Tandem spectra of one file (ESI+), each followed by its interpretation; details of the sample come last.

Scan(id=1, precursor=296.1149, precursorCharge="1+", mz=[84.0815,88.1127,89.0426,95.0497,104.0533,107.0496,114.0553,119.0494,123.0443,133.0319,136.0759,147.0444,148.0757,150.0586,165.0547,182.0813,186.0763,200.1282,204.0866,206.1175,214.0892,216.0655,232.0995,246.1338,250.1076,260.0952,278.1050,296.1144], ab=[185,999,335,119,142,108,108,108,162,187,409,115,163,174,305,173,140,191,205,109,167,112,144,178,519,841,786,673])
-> Mass differences fit H2O to 278.1050, 2 H2O to 260.0952, CH2O2 + H2O to 232.0995. By mass alone: 136.0759 C8H10NO+, 123.0443 C7H7O2+, 114.0553 C5H8NO2+, 107.0496 C7H7O+, 95.0497 C6H7O+, 88.1127 C5H14N+, 84.0815 C5H10N+. Often a marker: 136.0759 (tyrosine immonium), 84.0815 (lysine or pipecolate immonium); isomers are possible. Formula: undetermined. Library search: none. Retention time: 0.6 min.

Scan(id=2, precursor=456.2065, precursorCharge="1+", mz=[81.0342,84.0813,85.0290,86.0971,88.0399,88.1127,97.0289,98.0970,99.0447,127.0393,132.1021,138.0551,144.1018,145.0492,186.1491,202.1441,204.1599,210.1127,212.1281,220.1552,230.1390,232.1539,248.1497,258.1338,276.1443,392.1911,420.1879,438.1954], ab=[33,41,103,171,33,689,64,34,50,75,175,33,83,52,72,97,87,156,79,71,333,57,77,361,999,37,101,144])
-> Tentative composition C18H34NO12+. This scan alone may not settle the call. Retention time: 0.6 min.
Peak formulas, by exact mass: 84.0813: C5H10N+ | 85.0290: C4H5O2+ | 86.0971: C5H12N+ | 88.1127: C5H14N+ | 97.0289: C5H5O2+ | 99.0447: C5H7O2+ | 127.0393: C6H7O3+ | 132.1021: C6H14NO2+ | 144.1018: C7H14NO2+ | 145.0492: C6H9O4+ | 186.1491: C10H20NO2+ | 202.1441: C10H20NO3+ | 204.1599: C10H22NO3+ | 210.1127: C11H16NO3+ | 212.1281: C11H18NO3+ | 220.1552: C10H22NO4+ | 230.1390: C11H20NO4+ | 232.1539: C11H22NO4+ | 248.1497: C11H22NO5+ | 258.1338: C12H20NO5+ | 276.1443: C12H22NO6+ | 420.1879: C18H30NO10+ (loss of 2 H2O)

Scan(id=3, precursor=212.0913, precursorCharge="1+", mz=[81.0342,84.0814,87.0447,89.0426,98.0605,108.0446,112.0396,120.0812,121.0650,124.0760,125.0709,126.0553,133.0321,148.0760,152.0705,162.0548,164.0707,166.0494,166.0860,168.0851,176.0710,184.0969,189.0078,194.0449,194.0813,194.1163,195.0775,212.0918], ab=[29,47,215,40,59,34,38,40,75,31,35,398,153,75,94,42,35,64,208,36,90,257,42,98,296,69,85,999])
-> Composition C10H14NO4+; not identified further. This scan alone may not settle the call. Retention time: 0.6 min.
Peak formulas, by exact mass: 81.0342: C5H5O+ | 84.0814: C5H10N+ | 87.0447: C4H7O2+ | 98.0605: C5H8NO+ | 108.0446: C6H6NO+ | 112.0396: C5H6NO2+ | 120.0812: C8H10N+ (loss of C2H4O4) | 121.0650: C8H9O+ (loss of C2H5NO3) | 124.0760: C7H10NO+ (loss of C3H4O3) | 126.0553: C6H8NO2+ (loss of C4H6O2) | 148.0760: C9H10NO+ (loss of CH2O2 + H2O) | 152.0705: C8H10NO2+ (loss of C2H4O2) | 162.0548: C9H8NO2+ (loss of CH6O2) | 164.0707: C9H10NO2+ (loss of CH4O2) | 166.0494: C8H8NO3+ (loss of C2H6O) | 166.0860: C9H12NO2+ (loss of CH2O2) | 176.0710: C10H10NO2+ (loss of 2 H2O) | 184.0969: C9H14NO3+ (loss of CO) | 194.0813: C10H12NO3+ (loss of H2O) | 212.0918: C10H14NO4+ (precursor)

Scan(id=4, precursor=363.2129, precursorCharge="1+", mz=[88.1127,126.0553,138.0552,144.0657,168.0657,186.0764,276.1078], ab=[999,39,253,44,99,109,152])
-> Tentative formulas, best first: C16H31N2O7+, score 0.83. Under C16H31N2O7+: fragments: 276.1078 C11H18NO7+, 186.0764 C8H12NO4+, 168.0657 C8H10NO3+, 144.0657 C6H10NO3+, 138.0552 C7H8NO2+, 88.1127 C5H14N+. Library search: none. Retention time: 0.6 min.

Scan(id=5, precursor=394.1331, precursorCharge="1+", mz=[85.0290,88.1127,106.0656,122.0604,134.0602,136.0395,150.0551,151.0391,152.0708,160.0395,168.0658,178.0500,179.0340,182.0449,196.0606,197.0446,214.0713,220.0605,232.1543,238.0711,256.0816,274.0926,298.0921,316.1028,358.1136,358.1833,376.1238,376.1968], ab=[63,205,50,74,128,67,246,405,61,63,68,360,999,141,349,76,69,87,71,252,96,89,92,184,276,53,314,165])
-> Tentatively CC(=O)NC1C(O)CC(O)(C(=O)O)OC1C(OC(C)=O)C(O)COC(C)=O or a related isomer (C15H23NO11, [M+H]+). Retention time: 0.6 min.
Peak formulas, by exact mass: 85.0290: C4H5O2+ | 88.1127: C5H14N+ | 106.0656: C7H8N+ | 122.0604: C7H8NO+ | 134.0602: C8H8NO+ | 136.0395: C7H6NO2+ | 150.0551: C8H8NO2+ | 151.0391: C8H7O3+ | 152.0708: C8H10NO2+ | 160.0395: C9H6NO2+ | 168.0658: C8H10NO3+ | 178.0500: C9H8NO3+ | 179.0340: C9H7O4+ | 182.0449: C8H8NO4+ | 196.0606: C9H10NO4+ | 197.0446: C9H9O5+ | 214.0713: C9H12NO5+ | 232.1543: C11H22NO4+ | 256.0816: C11H14NO6+ | 274.0926: C11H16NO7+ | 298.0921: C13H16NO7+ (loss of C2H8O4) | 316.1028: C13H18NO8+ (loss of C2H6O3) | 358.1136: C15H20NO9+ (loss of 2 H2O) | 376.1238: C15H22NO10+ (loss of H2O)
Ranked candidates for C15H23NO11 [M+H]+: CC(=O)NC1C(O)CC(O)(C(=O)O)OC1C(OC(C)=O)C(O)COC(C)=O, p=31% | CC(=O)NC1C(O)CC(O)(C(=O)O)OC1C(O)C(COC(C)=O)OC(C)=O, p=14% | CC(=O)NC(C(O)CC(=O)C(=O)O)C(O)C(OC(C)=O)C(O)COC(C)=O, p=6% | CC(=O)NC(C(O)CC(=O)C(=O)O)C(O)C(O)C(COC(C)=O)OC(C)=O, p=4% | other, p=45%

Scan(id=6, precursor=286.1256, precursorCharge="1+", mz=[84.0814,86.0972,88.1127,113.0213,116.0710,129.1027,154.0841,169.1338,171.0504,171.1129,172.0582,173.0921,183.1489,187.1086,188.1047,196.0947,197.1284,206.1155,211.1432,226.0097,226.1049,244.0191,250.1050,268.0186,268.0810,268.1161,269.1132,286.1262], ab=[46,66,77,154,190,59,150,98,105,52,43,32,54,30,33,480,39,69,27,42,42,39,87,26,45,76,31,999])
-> Likely formula C11H21NO6 ([M+Na]+, ion C11H21NNaO6+). Retention time: 0.6 min.
Peak formulas, by exact mass: 84.0814: C5H10N+ | 86.0972: C5H12N+ | 88.1127: C5H14N+ | 113.0213: C3H6NaO3+ | 116.0710: C5H10NO2+ | 154.0841: C6H13NNaO2+ | 172.0582: C5H11NNaO4+ | 196.0947: C8H15NNaO3+ (loss of C3H6O3) | 206.1155: C10H17NNaO2+ (loss of CH4O4) | 226.1049: C9H17NNaO4+ (loss of C2H4O2) | 268.1161: C11H19NNaO5+ (loss of H2O) | 286.1262: C11H21NNaO6+ (precursor)

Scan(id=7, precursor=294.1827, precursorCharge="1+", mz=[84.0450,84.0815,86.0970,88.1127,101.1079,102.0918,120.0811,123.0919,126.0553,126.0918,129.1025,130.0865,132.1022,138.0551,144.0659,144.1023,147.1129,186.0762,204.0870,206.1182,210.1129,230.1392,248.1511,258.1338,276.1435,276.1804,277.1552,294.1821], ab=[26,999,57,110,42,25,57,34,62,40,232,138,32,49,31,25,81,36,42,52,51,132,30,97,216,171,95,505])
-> Tentatively Lysylphenylalanine, NCCCCC(N)C(=O)NC(Cc1ccccc1)C(=O)O or a related isomer (C15H23N3O3, [M+H]+). Likely class: Carboxylic acids and derivatives. Retention time: 0.7 min.
Peak formulas, by exact mass: 84.0815: C5H10N+ | 86.0970: C5H12N+ | 88.1127: C5H14N+ | 101.1079: C5H13N2+ | 120.0811: C8H10N+ | 126.0553: C6H8NO2+ | 129.1025: C6H13N2O+ | 130.0865: C6H12NO2+ | 138.0551: C7H8NO2+ | 147.1129: C6H15N2O2+ | 206.1182: C12H16NO2+ (loss of C3H8N2O) | 210.1129: C11H16NO3+ (loss of C4H8N2) | 277.1552: C15H21N2O3+ (loss of NH3) | 294.1821: C15H24N3O3+ (precursor)
Ranked candidates for C15H23N3O3 [M+H]+: Lysylphenylalanine, NCCCCC(N)C(=O)NC(Cc1ccccc1)C(=O)O, p=67% | phenylalanyllysine, NCCCCC(NC(=O)C(N)Cc1ccccc1)C(=O)O, p=3% | other, p=30%

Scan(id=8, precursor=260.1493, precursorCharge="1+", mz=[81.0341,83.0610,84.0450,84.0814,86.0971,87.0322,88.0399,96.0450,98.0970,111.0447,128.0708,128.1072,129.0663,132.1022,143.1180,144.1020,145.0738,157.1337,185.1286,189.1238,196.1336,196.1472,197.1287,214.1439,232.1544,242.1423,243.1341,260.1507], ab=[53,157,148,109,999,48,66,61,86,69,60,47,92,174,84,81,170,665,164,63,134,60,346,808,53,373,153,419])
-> Tentative composition C12H22NO5+. Retention time: 0.7 min.
Peak formulas, by exact mass: 81.0341: C5H5O+ | 84.0450: C4H6NO+ | 84.0814: C5H10N+ | 86.0971: C5H12N+ | 88.0399: C3H6NO2+ | 96.0450: C5H6NO+ | 98.0970: C6H12N+ | 111.0447: C6H7O2+ | 128.0708: C6H10NO2+ | 128.1072: C7H14NO+ | 132.1022: C6H14NO2+ | 144.1020: C7H14NO2+ | 196.1336: C11H18NO2+ (loss of CH2O2 + H2O) | 214.1439: C11H20NO3+ (loss of CH2O2) | 232.1544: C11H22NO4+ (loss of CO) | 260.1507: C12H22NO5+ (precursor)

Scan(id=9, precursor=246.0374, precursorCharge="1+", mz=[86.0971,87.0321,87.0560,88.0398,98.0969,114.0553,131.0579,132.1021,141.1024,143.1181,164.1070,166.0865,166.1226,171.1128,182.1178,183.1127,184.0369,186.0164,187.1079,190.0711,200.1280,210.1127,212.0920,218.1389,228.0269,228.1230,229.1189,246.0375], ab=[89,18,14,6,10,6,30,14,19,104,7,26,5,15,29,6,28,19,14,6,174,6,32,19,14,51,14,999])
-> Composition C10H9NNaO5+; not identified further. Another ion of the same compound would help confirm this. Retention time: 0.7 min.

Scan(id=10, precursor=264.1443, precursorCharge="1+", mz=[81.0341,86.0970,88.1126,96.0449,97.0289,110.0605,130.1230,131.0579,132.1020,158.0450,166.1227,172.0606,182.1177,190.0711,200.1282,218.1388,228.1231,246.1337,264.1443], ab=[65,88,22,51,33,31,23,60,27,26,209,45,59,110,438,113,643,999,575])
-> Tentatively 3,4,5,6-tetrahydroxy-N-(3-methylbutyl)oxane-2-carboxamide, CC(C)CCNC(=O)C1OC(O)C(O)C(O)C1O or a related isomer (C11H21NO6, [M+H]+). Likely class: Organooxygen compounds. Retention time: 0.7 min.
Peak formulas, by exact mass: 81.0341: C5H5O+ | 86.0970: C5H12N+ | 96.0449: C5H6NO+ | 166.1227: C10H16NO+ (loss of CH6O5) | 182.1177: C10H16NO2+ (loss of CH6O4) | 190.0711: C7H12NO5+ (loss of C4H10O) | 200.1282: C10H18NO3+ (loss of CH2O2 + H2O) | 218.1388: C10H20NO4+ (loss of CH2O2) | 228.1231: C11H18NO4+ (loss of 2 H2O) | 246.1337: C11H20NO5+ (loss of H2O) | 264.1443: C11H22NO6+ (precursor)
Ranked candidates for C11H21NO6 [M+H]+: 3,4,5,6-tetrahydroxy-N-(3-methylbutyl)oxane-2-carboxamide, CC(C)CCNC(=O)C1OC(O)C(O)C(O)C1O, p=56% | 3,4,5,6-tetrahydroxy-N-pentyloxane-2-carboxamide, CCCCCNC(=O)C1OC(O)C(O)C(O)C1O, p=15% | other, p=29%

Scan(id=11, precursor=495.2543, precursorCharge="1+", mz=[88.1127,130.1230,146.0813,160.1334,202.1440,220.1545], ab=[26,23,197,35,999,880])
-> By mass alone: 146.0813 C6H12NO3+. Tentative formulas, best first: C21H39N2O11+, score 0.32. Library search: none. Retention time: 0.8 min.

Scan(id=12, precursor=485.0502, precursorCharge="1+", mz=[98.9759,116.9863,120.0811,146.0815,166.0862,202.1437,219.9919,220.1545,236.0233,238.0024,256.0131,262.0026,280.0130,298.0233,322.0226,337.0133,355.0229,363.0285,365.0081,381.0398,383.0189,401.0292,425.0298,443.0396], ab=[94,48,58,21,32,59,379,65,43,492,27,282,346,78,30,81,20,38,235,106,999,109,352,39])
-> Mass differences fit C2H4O2 to 425.0298. By mass alone: 120.0811 C8H10N+. Formula: undetermined. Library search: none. Retention time: 0.8 min.

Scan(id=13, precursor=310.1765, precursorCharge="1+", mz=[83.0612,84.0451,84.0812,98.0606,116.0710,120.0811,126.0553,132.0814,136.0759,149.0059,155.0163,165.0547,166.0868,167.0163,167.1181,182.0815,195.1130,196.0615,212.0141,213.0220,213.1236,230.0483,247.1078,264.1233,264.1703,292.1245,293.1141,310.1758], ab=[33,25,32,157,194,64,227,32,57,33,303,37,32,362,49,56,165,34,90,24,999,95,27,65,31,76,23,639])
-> Likely Pro-Pro-Pro, O=C(O)C1CCCN1C(=O)C1CCCN1C(=O)C1CCCN1 or a close isomer (C15H23N3O4, [M+H]+). Likely class: Polypeptides. Retention time: 0.8 min.
Peak formulas, by exact mass: 98.0606: C5H8NO+ | 116.0710: C5H10NO2+ | 120.0811: C8H10N+ | 126.0553: C6H8NO2+ | 136.0759: C8H10NO+ | 167.1181: C9H15N2O+ | 182.0815: C9H12NO3+ | 195.1130: C10H15N2O2+ | 213.1236: C10H17N2O3+ (loss of C5H7NO) | 264.1233: C14H18NO4+ (loss of CH6N2) | 310.1758: C15H24N3O4+ (precursor)
Ranked candidates for C15H23N3O4 [M+H]+: Pro-Pro-Pro, O=C(O)C1CCCN1C(=O)C1CCCN1C(=O)C1CCCN1, p=73% | other, p=27%

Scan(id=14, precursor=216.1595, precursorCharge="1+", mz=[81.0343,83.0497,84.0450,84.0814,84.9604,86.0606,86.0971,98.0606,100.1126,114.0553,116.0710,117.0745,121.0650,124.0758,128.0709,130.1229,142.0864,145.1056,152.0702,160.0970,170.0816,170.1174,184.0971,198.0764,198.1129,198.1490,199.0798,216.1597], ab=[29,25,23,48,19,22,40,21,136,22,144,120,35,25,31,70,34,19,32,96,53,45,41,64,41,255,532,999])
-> Tentative composition C11H22NO3+. Retention time: 0.8 min.

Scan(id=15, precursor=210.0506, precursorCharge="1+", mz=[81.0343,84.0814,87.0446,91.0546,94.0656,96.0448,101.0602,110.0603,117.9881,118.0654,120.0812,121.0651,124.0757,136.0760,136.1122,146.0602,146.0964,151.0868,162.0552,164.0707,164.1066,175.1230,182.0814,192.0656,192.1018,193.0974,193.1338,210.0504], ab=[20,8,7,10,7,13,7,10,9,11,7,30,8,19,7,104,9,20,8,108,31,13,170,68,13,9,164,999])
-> By mass alone: 110.0603 C6H8NO+, 96.0448 C5H6NO+, 81.0343 C5H5O+. Formula: undetermined. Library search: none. Retention time: 0.8 min.

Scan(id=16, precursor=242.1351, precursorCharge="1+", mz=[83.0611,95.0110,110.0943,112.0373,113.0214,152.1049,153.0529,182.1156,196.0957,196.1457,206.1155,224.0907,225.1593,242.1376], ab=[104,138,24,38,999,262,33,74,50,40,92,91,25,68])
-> Tentative composition C10H21NNaO4+. Retention time: 0.9 min.
Peak formulas, by exact mass: 95.0110: C3H4NaO2+ | 113.0214: C3H6NaO3+ | 152.1049: C7H15NNaO+ (loss of C3H6O3) | 182.1156: C8H17NNaO2+ (loss of C2H4O2) | 196.0957: C8H15NNaO3+ (loss of C2H6O) | 242.1376: C10H21NNaO4+ (precursor)

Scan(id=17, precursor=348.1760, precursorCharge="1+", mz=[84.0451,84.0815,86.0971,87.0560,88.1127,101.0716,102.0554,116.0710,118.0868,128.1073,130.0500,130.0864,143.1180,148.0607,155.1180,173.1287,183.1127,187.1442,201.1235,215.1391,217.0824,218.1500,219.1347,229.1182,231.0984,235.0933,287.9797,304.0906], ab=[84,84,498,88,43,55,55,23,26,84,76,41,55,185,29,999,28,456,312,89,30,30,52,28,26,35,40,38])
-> Likely formula C14H25N3O7 ([M+H]+, ion C14H26N3O7+). Likely class: Polypeptides. Retention time: 0.9 min.
Peak formulas, by exact mass: 84.0451: C4H6NO+ | 84.0815: C5H10N+ | 86.0971: C5H12N+ | 87.0560: C3H7N2O+ | 88.1127: C5H14N+ | 101.0716: C4H9N2O+ | 102.0554: C4H8NO2+ | 128.1073: C7H14NO+ | 130.0500: C5H8NO3+ | 130.0864: C6H12NO2+ | 143.1180: C7H15N2O+ | 148.0607: C5H10NO4+ | 173.1287: C8H17N2O2+ | 187.1442: C9H19N2O2+ | 201.1235: C9H17N2O3+ | 215.1391: C10H19N2O3+ | 219.1347: C9H19N2O4+
Ranked candidates for C14H25N3O7 [M+H]+: Leu-Ser-Glu, CC(C)CC(N)C(=O)NC(CO)C(=O)NC(CCC(=O)O)C(=O)O, p=17% | other, p=83%

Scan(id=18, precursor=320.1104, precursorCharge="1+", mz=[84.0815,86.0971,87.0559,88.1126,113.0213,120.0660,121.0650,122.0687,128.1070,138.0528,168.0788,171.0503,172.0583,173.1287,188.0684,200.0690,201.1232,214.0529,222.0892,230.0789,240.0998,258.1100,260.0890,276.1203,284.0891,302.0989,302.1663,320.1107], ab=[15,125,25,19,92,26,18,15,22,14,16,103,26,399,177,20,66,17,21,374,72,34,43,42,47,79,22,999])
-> Composition C14H19NNaO6+; not identified further. Likely class: Carboxylic acids and derivatives. Retention time: 0.9 min.
Peak formulas, by exact mass: 86.0971: C5H12N+ | 88.1126: C5H14N+ | 113.0213: C3H6NaO3+ | 120.0660: C4H10NO3+ | 121.0650: C8H9O+ | 128.1070: C7H14NO+ | 172.0583: C5H11NNaO4+ | 188.0684: C9H11NNaO2+ | 200.0690: C10H11NNaO2+ | 230.0789: C11H13NNaO3+ (loss of C3H6O3) | 240.0998: C13H15NNaO2+ (loss of CH4O4) | 258.1100: C13H17NNaO3+ (loss of CH2O3) | 260.0890: C12H15NNaO4+ (loss of C2H4O2) | 276.1203: C13H19NNaO4+ (loss of CO2) | 320.1107: C14H19NNaO6+ (precursor)

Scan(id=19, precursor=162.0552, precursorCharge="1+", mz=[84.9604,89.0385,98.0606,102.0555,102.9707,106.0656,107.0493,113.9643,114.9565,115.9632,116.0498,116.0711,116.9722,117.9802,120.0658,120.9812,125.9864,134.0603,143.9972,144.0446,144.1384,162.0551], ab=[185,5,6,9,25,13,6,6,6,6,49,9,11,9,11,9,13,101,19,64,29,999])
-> Likely formula C9H7NO2 ([M+H]+, ion C9H8NO2+). Retention time: 0.9 min.

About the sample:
Organism or sample type: Mus musculus
Acquired on: Q Exactive
Study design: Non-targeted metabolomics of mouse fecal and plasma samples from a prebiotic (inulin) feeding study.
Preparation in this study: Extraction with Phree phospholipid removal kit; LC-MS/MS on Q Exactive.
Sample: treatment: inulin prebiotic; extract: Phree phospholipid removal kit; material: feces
Study: Plasma and Fecal Samples
